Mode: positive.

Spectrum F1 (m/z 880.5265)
very strong, over 70%	283.1541 [C15H23O5+] 313.2737 [C19H37O3+] 521.3840 [C31H53O6+]
strong, 30 to 70%	95.0861 [C7H11+] 135.1170 [C10H15+] 163.1119 [C11H15O+] 227.1279 [C12H19O4+]
medium, 10 to 30%	67.0551 [C5H7+] 71.0863 [C5H11+] 79.0549 [C6H7+] 81.0706 [C6H9+] 93.0705 [C7H9+] 107.0860 [C8H11+] 145.1013 [C11H13+]
weak, up to 10%	69.0707 [C5H9+] 83.0862 [C6H11+] 85.0291 85.1019 [C6H13+] 91.0548 97.0290 [C5H5O2+] 97.1017 105.0703 107.0496 [C7H7O+] 109.1016 [C8H13+] 117.0702 [C9H9+] 119.0859 [C9H11+] 121.1015 [C9H13+] 181.1224 [C11H17O2+]
What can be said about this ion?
C43H78NO17+; most likely C43H74O17 as [M+NH4]+. No structure assigned. CE 27.5.

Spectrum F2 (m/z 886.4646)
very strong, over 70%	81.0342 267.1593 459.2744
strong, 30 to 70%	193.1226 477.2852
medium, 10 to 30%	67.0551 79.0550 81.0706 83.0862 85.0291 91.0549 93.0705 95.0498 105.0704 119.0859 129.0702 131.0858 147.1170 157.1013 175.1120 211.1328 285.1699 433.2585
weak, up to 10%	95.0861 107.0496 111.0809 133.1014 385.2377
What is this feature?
Small ions: 157.1013 C12H13+, 147.1170 C11H15+, 133.1014 C10H13+, 131.0858 C10H11+, 129.0702 C10H9+, 119.0859 C9H11+, 111.0809 C7H11O+, 107.0496 C7H7O+, 105.0704 C8H9+, 95.0861 C7H11+, 95.0498 C6H7O+, 93.0705 C7H9+, 91.0549 C7H7+, 85.0291 C4H5O2+, 83.0862 C6H11+, 81.0706 C6H9+, 81.0342 C5H5O+, 79.0550 C6H7+. Formula: undetermined. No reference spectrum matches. CE 27.5.

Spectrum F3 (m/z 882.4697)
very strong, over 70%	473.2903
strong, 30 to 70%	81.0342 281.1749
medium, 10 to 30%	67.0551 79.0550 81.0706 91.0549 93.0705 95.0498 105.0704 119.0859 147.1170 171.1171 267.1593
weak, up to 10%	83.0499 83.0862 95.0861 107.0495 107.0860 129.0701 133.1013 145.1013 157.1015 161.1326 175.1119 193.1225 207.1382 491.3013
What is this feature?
Small ions: 171.1171 C13H15+, 147.1170 C11H15+, 129.0701 C10H9+, 119.0859 C9H11+, 107.0860 C8H11+, 105.0704 C8H9+, 95.0861 C7H11+, 95.0498 C6H7O+, 93.0705 C7H9+, 91.0549 C7H7+, 83.0862 C6H11+, 83.0499 C5H7O+. Formula: undetermined. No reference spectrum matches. CE 27.5.

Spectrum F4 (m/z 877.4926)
very strong, over 70%	877.4909 [C45H74NaO15+ (precursor)]
medium, 10 to 30%	551.2838 [C27H44NaO10+] 749.4081 [C38H62NaO13+] 791.4177 [C40H64NaO14+ (loss of C5H10O)]
weak, up to 10%	61.0293 [C2H5O2+] 67.0551 [C5H7+] 69.0343 [C4H5O+] 69.0707 [C5H9+] 73.0292 [C3H5O2+] 79.0551 [C6H7+] 81.0346 [C5H5O+] 81.0705 [C6H9+] 85.0291 [C4H5O2+] 91.0398 [C3H7O3+] 91.0548 [C7H7+] 93.0703 [C7H9+] 97.0290 [C5H5O2+] 105.0704 [C8H9+] 185.0427 [C6H10NaO5+] 243.0846 [C9H16NaO6+] 301.0900 [C11H18NaO8+] 333.2040 [C18H30NaO4+] 385.1816 [C26H25O3+] 439.1943 [C20H32NaO9+] 481.2047 [C22H34NaO10+] 541.2253 [C24H38NaO12+] 623.2997 859.4785
Best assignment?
Tentative composition C45H74NaO15+. CE 27.5.

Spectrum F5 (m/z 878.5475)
very strong, over 70%	519.4049 [C32H55O5+]
strong, 30 to 70%	281.1749 [C16H25O4+] 313.2738 [C19H37O3+]
medium, 10 to 30%	67.0551 [C5H7+] 71.0864 [C5H11+] 79.0550 [C6H7+] 81.0706 [C6H9+] 91.0549 [C7H7+] 93.0705 [C7H9+] 95.0862 [C7H11+] 105.0704 [C8H9+] 147.1171 [C11H15+] 171.1172 [C13H15+] 207.1384 [C13H19O2+]
weak, up to 10%	69.0708 [C5H9+] 72.0816 83.0498 [C5H7O+] 83.0863 [C6H11+] 85.0291 [C4H5O2+] 85.1018 [C6H13+] 95.0498 [C6H7O+] 107.0860 [C8H11+] 109.1016 [C8H13+] 119.0858 [C9H11+] 129.0703 [C10H9+] 143.0857 [C11H11+] 145.1014 161.1330 [C12H17+]
Annotation?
C44H80NO16+; most likely C44H76O16 as [M+NH4]+. No structure assigned. CE 27.5.

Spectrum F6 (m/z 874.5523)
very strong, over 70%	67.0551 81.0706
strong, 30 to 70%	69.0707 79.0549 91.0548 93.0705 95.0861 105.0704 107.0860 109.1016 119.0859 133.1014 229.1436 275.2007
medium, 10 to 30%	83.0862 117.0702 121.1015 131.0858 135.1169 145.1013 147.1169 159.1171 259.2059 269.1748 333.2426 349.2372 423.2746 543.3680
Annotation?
Small ions: 159.1171 C12H15+, 147.1169 C11H15+, 145.1013 C11H13+, 135.1169 C10H15+, 133.1014 C10H13+, 131.0858 C10H11+, 121.1015 C9H13+, 119.0859 C9H11+, 117.0702 C9H9+, 109.1016 C8H13+, 107.0860 C8H11+, 105.0704 C8H9+, 95.0861 C7H11+, 93.0705 C7H9+, 91.0548 C7H7+, 83.0862 C6H11+, 81.0706 C6H9+, 79.0549 C6H7+. Formula: undetermined. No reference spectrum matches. CE 27.5.

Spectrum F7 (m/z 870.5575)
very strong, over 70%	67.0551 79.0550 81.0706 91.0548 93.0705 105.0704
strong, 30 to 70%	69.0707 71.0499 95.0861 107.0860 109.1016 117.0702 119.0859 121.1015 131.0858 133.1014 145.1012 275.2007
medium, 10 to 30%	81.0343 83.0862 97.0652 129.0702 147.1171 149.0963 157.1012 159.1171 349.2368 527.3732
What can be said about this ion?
Small ions: 159.1171 C12H15+, 157.1012 C12H13+, 149.0963 C10H13O+, 147.1171 C11H15+, 145.1012 C11H13+, 133.1014 C10H13+, 131.0858 C10H11+, 129.0702 C10H9+, 121.1015 C9H13+, 119.0859 C9H11+, 117.0702 C9H9+, 109.1016 C8H13+, 107.0860 C8H11+, 105.0704 C8H9+, 97.0652 C6H9O+, 95.0861 C7H11+, 93.0705 C7H9+, 91.0548 C7H7+, 83.0862 C6H11+, 81.0706 C6H9+. Formula: undetermined. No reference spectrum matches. CE 27.5.

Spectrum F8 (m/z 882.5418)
very strong, over 70%	523.3994 [C31H55O6+]
strong, 30 to 70%	81.0342 [C5H5O+] 211.1329 [C12H19O3+] 285.1696 [C15H25O5+] 313.2736 [C19H37O3+]
medium, 10 to 30%	67.0551 [C5H7+] 71.0863 [C5H11+] 79.0549 [C6H7+] 81.0706 [C6H9+] 83.0862 [C6H11+] 85.0291 [C4H5O2+] 91.0548 [C7H7+] 95.0497 [C6H7O+] 95.0860 [C7H11+] 105.0703 [C8H9+] 193.1224 [C12H17O2+] 267.1591 [C15H23O4+] 505.3889 [C31H53O5+]
weak, up to 10%	69.0707 [C5H9+] 83.0498 [C5H7O+] 85.1018 [C6H13+] 91.0396 [C3H7O3+] 93.0704 [C7H9+] 109.1015 [C8H13+] 119.0858 [C9H11+] 147.1169 [C11H15+] 157.1013 [C12H13+] 175.1118 [C12H15O+]
What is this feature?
C43H80NO17+; most likely C43H76O17 as [M+NH4]+. No structure assigned. CE 27.5.

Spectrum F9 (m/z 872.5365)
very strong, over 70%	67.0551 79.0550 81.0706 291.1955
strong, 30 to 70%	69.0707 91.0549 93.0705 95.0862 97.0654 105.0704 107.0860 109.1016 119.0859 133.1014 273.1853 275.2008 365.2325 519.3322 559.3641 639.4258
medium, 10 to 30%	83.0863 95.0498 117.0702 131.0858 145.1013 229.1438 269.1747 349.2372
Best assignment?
Small ions: 145.1013 C11H13+, 133.1014 C10H13+, 131.0858 C10H11+, 119.0859 C9H11+, 117.0702 C9H9+, 109.1016 C8H13+, 107.0860 C8H11+, 105.0704 C8H9+, 97.0654 C6H9O+, 95.0862 C7H11+, 95.0498 C6H7O+, 93.0705 C7H9+, 91.0549 C7H7+, 83.0863 C6H11+. Formula: undetermined. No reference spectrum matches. CE 27.5.

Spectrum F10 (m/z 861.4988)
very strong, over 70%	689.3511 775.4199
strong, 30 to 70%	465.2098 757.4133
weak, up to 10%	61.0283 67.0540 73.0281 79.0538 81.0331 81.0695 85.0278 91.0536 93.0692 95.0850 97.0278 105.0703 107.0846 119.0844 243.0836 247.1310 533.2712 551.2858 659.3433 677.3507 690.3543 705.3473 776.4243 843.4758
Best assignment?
Small ions: 105.0703 C8H9+, 81.0695 C6H9+, 79.0538 C6H7+, 67.0540 C5H7+. Formula: undetermined. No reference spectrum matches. CE 27.5.

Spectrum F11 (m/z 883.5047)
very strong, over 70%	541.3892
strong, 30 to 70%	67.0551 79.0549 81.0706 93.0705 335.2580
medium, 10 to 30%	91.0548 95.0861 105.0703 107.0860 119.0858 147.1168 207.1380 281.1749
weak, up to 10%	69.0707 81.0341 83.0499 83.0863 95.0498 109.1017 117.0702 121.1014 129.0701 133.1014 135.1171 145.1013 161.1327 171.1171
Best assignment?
Small ions: 171.1171 C13H15+, 161.1327 C12H17+, 147.1168 C11H15+, 145.1013 C11H13+, 135.1171 C10H15+, 133.1014 C10H13+, 129.0701 C10H9+, 121.1014 C9H13+, 119.0858 C9H11+, 117.0702 C9H9+, 109.1017 C8H13+, 107.0860 C8H11+, 105.0703 C8H9+, 95.0861 C7H11+, 95.0498 C6H7O+, 93.0705 C7H9+, 91.0548 C7H7+, 81.0706 C6H9+, 81.0341 C5H5O+, 79.0549 C6H7+. Formula: undetermined. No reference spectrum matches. CE 27.5.

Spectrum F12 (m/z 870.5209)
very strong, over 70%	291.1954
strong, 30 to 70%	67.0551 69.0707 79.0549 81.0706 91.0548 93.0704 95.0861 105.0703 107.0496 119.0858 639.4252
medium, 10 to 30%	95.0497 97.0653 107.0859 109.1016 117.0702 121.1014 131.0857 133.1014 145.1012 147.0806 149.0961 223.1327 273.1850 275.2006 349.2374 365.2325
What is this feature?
Small ions: 149.0961 C10H13O+, 145.1012 C11H13+, 133.1014 C10H13+, 131.0857 C10H11+, 121.1014 C9H13+, 119.0858 C9H11+, 117.0702 C9H9+, 109.1016 C8H13+, 107.0859 C8H11+, 107.0496 C7H7O+, 105.0703 C8H9+, 97.0653 C6H9O+, 95.0861 C7H11+, 95.0497 C6H7O+, 93.0704 C7H9+, 91.0548 C7H7+, 81.0706 C6H9+, 79.0549 C6H7+. Formula: undetermined. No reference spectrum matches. CE 27.5.

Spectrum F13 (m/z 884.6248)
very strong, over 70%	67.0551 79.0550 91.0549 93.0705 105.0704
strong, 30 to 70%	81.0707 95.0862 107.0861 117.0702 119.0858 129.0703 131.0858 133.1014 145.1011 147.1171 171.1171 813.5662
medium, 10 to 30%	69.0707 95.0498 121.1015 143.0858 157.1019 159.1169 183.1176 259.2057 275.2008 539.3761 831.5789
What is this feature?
Small ions: 171.1171 C13H15+, 159.1169 C12H15+, 157.1019 C12H13+, 147.1171 C11H15+, 145.1011 C11H13+, 143.0858 C11H11+, 133.1014 C10H13+, 131.0858 C10H11+, 129.0703 C10H9+, 121.1015 C9H13+, 119.0858 C9H11+, 117.0702 C9H9+, 107.0861 C8H11+, 105.0704 C8H9+, 95.0862 C7H11+, 95.0498 C6H7O+, 93.0705 C7H9+, 91.0549 C7H7+. Formula: undetermined. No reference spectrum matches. CE 27.5.

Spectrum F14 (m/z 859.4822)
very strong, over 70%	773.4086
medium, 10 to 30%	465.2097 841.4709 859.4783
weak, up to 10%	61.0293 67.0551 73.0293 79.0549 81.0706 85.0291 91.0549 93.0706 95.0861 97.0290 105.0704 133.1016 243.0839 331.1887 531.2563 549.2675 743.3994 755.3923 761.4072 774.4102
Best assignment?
Precursor loses H2O to 841.4709. Small ions: 93.0706 C7H9+, 91.0549 C7H7+, 81.0706 C6H9+, 79.0549 C6H7+. Formula: undetermined. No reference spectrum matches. CE 27.5.

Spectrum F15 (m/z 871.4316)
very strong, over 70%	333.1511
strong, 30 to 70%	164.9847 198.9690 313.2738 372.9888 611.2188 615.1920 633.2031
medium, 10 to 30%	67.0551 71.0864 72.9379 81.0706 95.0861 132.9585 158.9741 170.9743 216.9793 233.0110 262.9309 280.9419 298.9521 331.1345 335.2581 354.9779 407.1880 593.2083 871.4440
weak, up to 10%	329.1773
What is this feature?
Small ions: 95.0861 C7H11+, 81.0706 C6H9+. Formula: undetermined. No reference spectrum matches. CE 27.5.

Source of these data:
Source given for the study: Robinia pseudoacacia
MS platform: Q Exactive
Study: Reference metabolome of Robinia pseudoacacia, several tissues, redundant spectra removed
